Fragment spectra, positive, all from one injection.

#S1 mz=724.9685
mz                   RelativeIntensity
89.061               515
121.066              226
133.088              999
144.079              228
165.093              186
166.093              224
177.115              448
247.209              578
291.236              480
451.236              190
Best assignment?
By mass alone: 89.061 C4H9O2+. Possible markers: 89.061 (polyethylene glycol unit). No confident formula. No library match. Eluted at 417 s.

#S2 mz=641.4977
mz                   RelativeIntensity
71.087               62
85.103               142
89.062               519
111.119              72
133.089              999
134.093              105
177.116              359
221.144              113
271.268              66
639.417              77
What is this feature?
By mass alone: 85.103 C6H13+, 71.087 C5H11+. No confident formula. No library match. Eluted at 437 s.

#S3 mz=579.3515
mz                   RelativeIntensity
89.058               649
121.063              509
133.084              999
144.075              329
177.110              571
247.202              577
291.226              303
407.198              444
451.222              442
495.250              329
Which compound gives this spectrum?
By mass alone: 144.075 C5H10N3O2+, 89.058 C4H9O2+. Possible markers: 89.058 (polyethylene glycol unit). No confident formula. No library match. Eluted at 413 s.

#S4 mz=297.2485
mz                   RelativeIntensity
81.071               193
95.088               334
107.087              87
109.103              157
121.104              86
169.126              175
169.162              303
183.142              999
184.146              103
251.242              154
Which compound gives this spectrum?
Mass differences fit CH2O2 to 251.242. By mass alone: 81.071 C6H9+. No confident formula. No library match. Eluted at 424 s.

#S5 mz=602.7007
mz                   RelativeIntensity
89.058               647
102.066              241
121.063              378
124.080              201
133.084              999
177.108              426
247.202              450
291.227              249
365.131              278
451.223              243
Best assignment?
By mass alone: 89.058 C4H9O2+. Possible markers: 89.058 (polyethylene glycol unit). No confident formula. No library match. Eluted at 413 s.

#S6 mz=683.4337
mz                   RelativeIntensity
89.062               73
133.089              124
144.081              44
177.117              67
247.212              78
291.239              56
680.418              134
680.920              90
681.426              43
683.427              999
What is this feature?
Best ion formula, uncertain: C35H64NaO11+. This scan alone may not settle the call. Eluted at 420 s.

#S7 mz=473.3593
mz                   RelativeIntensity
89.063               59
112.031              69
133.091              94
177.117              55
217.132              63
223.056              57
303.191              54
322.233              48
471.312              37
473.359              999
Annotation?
Best ion formula, uncertain: C30H49O4+. This scan alone may not settle the call. Eluted at 429 s.

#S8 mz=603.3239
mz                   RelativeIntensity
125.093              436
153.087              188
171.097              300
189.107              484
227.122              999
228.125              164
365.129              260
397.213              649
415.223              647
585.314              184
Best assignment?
Mass differences fit H2O to 585.314. No confident formula. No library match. Eluted at 351 s.

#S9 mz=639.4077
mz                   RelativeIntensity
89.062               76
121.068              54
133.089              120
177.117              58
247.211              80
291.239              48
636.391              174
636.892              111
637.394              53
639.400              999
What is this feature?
Best ion formula, uncertain: C33H60NaO10+. This scan alone may not settle the call. Eluted at 419 s.

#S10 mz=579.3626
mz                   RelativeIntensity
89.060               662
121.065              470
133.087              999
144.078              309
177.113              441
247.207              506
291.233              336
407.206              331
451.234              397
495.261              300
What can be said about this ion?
By mass alone: 89.060 C4H9O2+. Possible markers: 89.060 (polyethylene glycol unit). No confident formula. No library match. Eluted at 414 s.

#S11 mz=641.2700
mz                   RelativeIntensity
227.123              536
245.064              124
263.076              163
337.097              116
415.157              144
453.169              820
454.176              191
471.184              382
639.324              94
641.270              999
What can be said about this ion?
Tentative formulas, best first: C33H41N2O11+ (92% of fragment height). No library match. Eluted at 350 s.

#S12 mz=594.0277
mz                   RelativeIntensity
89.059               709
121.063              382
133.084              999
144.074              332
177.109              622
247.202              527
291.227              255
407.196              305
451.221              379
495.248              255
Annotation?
By mass alone: 89.059 C4H9O2+. Possible markers: 89.059 (polyethylene glycol unit). No confident formula. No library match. Eluted at 413 s.

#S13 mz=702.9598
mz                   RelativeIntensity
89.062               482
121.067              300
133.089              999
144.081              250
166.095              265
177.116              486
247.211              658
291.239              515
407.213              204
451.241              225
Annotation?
No confident formula. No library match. Eluted at 418 s.

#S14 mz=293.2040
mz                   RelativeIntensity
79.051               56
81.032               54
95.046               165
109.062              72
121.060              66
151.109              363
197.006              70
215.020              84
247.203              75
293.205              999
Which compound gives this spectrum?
Tentative formulas, best first: C13H29N2O5+ (78% of fragment height). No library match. Eluted at 375 s.

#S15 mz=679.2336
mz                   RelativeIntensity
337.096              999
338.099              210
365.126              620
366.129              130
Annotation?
Tentative formulas, best first: C34H40NaO13+ (100% of fragment height). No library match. Eluted at 395 s.

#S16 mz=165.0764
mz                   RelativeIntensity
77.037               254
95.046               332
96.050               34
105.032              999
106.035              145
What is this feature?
Tentative formulas, best first: C7H9N4O+ (71% of fragment height). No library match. Eluted at 408 s.

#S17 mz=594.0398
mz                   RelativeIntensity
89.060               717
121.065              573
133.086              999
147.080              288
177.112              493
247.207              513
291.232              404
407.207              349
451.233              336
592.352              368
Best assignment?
By mass alone: 89.060 C4H9O2+. Possible markers: 89.060 (polyethylene glycol unit). No confident formula. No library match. Eluted at 415 s.

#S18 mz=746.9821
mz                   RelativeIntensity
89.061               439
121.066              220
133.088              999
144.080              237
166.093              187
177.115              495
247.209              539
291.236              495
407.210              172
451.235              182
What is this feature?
By mass alone: 89.061 C4H9O2+. Possible markers: 89.061 (polyethylene glycol unit). No confident formula. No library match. Eluted at 416 s.

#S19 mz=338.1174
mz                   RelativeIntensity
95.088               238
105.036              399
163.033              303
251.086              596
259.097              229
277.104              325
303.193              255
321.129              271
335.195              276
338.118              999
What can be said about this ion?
Tentative formulas, best first: C15H20N3O4S+ (64% of fragment height). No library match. Eluted at 431 s.

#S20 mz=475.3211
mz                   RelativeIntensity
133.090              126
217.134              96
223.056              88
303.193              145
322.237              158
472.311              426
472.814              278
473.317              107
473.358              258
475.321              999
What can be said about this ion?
Best ion formula, uncertain: C27H43N2O5+. The call may need more than this one scan. Eluted at 432 s.

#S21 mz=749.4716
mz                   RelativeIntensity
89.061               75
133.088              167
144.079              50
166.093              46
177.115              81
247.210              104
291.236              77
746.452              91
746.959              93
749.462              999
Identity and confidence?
By mass alone: 89.061 C4H9O2+. Possible markers: 89.061 (polyethylene glycol unit). No confident formula. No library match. Eluted at 416 s.

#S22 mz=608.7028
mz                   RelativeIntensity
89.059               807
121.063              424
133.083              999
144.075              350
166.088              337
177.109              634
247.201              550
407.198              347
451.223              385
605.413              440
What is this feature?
By mass alone: 144.075 C5H10N3O2+, 89.059 C4H9O2+. Possible markers: 89.059 (polyethylene glycol unit). No confident formula. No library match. Eluted at 412 s.

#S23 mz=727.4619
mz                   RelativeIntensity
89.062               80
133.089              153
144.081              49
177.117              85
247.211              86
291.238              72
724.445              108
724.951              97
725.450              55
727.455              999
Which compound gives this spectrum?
Best ion formula, uncertain: C37H68NaO12+. This ion alone may not settle the call. Eluted at 418 s.

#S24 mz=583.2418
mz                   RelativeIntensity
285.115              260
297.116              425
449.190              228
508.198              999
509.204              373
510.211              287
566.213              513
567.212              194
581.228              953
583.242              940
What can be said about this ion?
Mass differences fit NH3 to 566.213. Tentative formulas, best first: C26H39N4O9S+ (100% of fragment height); C34H35N2O7+ (100% of fragment height). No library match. Eluted at 346 s.

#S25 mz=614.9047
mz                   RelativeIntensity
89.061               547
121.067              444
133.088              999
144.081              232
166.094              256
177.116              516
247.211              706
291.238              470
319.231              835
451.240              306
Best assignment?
By mass alone: 89.061 C4H9O2+. Possible markers: 89.061 (polyethylene glycol unit). No confident formula. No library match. Eluted at 421 s.

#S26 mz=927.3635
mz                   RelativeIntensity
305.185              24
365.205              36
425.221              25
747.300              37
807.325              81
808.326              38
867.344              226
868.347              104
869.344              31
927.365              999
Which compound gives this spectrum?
Mass differences fit C2H4O2 to 867.344, C6H12O6 to 747.300. No confident formula. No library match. Eluted at 352 s.

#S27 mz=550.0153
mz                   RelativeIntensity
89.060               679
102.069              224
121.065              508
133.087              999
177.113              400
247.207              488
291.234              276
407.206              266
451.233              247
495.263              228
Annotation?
By mass alone: 89.060 C4H9O2+. Possible markers: 89.060 (polyethylene glycol unit). No confident formula. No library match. Eluted at 415 s.

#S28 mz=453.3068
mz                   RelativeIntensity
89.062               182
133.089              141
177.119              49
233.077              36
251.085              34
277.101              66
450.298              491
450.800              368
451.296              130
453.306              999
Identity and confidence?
Best ion formula, uncertain: C22H45O9+. The call may need more than this one scan. Some main peaks are unassigned, so the spectrum may be mixed. Eluted at 433 s.

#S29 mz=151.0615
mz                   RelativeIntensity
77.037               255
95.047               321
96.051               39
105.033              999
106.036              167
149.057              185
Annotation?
C6H7N4O+; most likely C6H6N4O as [M+H]+. No structure assigned. This scan alone may not settle the call. Estimated probability 0.84. Eluted at 361 s.

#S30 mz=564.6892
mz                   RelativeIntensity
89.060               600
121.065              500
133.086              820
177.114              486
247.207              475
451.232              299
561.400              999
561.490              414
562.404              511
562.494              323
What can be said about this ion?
By mass alone: 89.060 C4H9O2+. Possible markers: 89.060 (polyethylene glycol unit). No confident formula. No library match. Eluted at 415 s.

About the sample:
Organism or sample type: Homo sapiens
Acquired on: maXis
Preparation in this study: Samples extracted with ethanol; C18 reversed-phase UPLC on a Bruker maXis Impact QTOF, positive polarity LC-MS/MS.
Method: C18 RP-UPLC maXis Impact positive mode
Clinical group: healthy late preterm infant
Material: feces
Tags: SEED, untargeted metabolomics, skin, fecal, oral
